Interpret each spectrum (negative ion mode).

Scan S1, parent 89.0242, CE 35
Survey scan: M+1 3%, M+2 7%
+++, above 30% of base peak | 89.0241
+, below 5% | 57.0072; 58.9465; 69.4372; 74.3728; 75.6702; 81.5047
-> Ion formula C3H5O3-; adduct and structure open. This scan alone may not settle the call. RT = 712 s

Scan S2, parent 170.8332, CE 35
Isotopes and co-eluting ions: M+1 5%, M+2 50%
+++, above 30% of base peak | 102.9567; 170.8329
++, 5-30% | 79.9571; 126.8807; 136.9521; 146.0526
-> Likely inorganic or metal-containing ion. (p = 0.65). RT = 719 s

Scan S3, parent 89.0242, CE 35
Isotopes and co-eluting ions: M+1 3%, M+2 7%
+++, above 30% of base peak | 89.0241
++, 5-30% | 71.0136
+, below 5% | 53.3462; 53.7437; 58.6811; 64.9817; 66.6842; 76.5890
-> C3H5O3-; most likely C3H6O3 as [M-H]-. No structure assigned. RT = 718 s

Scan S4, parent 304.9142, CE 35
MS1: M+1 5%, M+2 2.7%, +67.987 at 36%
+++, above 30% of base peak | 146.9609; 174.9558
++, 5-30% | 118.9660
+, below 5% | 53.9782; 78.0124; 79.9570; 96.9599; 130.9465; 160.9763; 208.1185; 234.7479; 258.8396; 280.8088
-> Likely inorganic or metal-containing ion. (p = 0.80). RT = 710 s

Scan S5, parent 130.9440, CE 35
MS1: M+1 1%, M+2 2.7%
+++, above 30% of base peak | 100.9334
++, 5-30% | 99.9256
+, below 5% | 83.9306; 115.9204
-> Likely inorganic or metal-containing ion. (p = 0.80). RT = 715 s

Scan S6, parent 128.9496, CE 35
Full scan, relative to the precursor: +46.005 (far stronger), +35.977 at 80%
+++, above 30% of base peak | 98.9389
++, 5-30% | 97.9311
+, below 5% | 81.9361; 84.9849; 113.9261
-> Likely inorganic or metal-containing ion. (p = 0.80). RT = 715 s

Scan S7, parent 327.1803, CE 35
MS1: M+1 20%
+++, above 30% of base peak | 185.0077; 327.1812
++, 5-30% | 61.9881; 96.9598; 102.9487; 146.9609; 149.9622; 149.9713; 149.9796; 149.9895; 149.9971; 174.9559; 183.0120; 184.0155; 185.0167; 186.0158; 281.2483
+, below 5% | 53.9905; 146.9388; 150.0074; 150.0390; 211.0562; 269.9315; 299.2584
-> Best ion formula, uncertain: C18H29O3S-. What was isolated is the M+2 isotope of that ion. RT = 712 s

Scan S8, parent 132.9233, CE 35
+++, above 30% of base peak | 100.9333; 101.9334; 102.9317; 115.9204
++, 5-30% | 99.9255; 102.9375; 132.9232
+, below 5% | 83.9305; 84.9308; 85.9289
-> Likely inorganic or metal-containing ion. (p = 0.80). RT = 716 s

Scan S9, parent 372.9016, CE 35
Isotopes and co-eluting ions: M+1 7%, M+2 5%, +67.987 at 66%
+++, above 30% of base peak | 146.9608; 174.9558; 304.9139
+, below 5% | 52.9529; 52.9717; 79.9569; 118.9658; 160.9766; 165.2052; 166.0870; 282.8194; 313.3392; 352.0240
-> Likely inorganic or metal-containing ion. (p = 0.80). RT = 717 s

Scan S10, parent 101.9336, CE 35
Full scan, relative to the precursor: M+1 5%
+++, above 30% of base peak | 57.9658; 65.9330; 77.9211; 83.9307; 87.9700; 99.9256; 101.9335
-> Likely inorganic or metal-containing ion. (p = 0.65). RT = 718 s

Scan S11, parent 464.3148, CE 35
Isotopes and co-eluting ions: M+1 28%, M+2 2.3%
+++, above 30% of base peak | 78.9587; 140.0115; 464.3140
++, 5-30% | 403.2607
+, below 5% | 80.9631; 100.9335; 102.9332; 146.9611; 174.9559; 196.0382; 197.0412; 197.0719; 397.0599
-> Probably LPE O-18:1, C23H48NO6P, as [M-H]-. (p = 0.79). RT = 713 s.
Peak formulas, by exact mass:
464.3140: C23H47NO6P- precursor
403.2607: C21H40O5P- (C2H7NO lost)
196.0382: C5H11NO5P-
140.0115: C2H7NO4P-
78.9587: O3P-

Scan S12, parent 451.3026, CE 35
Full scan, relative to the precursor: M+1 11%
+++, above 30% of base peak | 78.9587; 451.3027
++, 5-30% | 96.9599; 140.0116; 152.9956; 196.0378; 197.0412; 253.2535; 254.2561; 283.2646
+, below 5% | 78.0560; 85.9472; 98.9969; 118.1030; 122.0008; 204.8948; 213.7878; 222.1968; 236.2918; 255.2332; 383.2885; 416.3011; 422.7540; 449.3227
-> Probably LPE O-17:1, C22H46NO6P, as [M-H]-. What was isolated is the M+1 isotope of that ion. (p = 0.83). RT = 711 s

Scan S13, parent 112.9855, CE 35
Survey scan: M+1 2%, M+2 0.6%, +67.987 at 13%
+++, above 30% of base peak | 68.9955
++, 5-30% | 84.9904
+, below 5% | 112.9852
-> Likely Trifluoroacetic acid, O=C(O)C(F)(F)F (C2HF3O2, [M-H]-). (p = 0.77). RT = 712 s.
Peak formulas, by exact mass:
112.9852: C2F3O2- precursor
84.9904: CF3O- (CO lost)
68.9955: CF3- (CO2 lost)
Candidates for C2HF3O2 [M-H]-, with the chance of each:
0.77 Trifluoroacetic acid, O=C(O)C(F)(F)F
0.23 none of these

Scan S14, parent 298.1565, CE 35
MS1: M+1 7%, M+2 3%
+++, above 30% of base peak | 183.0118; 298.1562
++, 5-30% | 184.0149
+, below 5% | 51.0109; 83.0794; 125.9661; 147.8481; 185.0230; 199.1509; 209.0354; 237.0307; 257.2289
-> C16H25O3S-; most likely C16H26O3S as [M-H]-. No structure assigned. Class: Benzene and substituted derivatives. What was isolated is the M+1 isotope of that ion. (p = 0.93). RT = 711 s

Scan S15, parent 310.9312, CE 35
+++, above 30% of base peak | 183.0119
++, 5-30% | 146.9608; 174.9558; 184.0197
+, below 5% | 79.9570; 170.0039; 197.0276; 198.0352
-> Likely inorganic or metal-containing ion. This scan alone may not settle the call. (p = 0.78) The spectrum may be mixed. RT = 713 s

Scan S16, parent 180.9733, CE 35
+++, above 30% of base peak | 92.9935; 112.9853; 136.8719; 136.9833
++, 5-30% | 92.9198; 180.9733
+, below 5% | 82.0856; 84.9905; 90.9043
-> Likely inorganic or metal-containing ion. (p = 0.80) The spectrum may be mixed. RT = 717 s

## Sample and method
Organism: Homo sapiens
Acquired on: Thermo Fusion Tribrid Orbitrap
Sample: material: colon biopsy; clinical group: ulcerative colitis; treatment: before FMT-AID; chromatography: Reversed phase; ACQUITY UPLC CSH C18 (100 x 1 mm, 1.7 um); sample source: Biopsy
Data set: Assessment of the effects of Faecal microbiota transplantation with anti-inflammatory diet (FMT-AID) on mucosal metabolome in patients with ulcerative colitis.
